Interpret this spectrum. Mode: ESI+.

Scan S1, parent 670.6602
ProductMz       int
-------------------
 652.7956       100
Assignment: Reads as inorganic or metal-containing ion. Observed at 63.7 min.

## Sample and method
Sample origin: Homo sapiens
MS platform: LTQ Orbitrap Velos
Method: lipidomics, positive mode
Treatment: mock infection
Time: 18 hours
Material: Calu-3 2B4 cells
Dataset: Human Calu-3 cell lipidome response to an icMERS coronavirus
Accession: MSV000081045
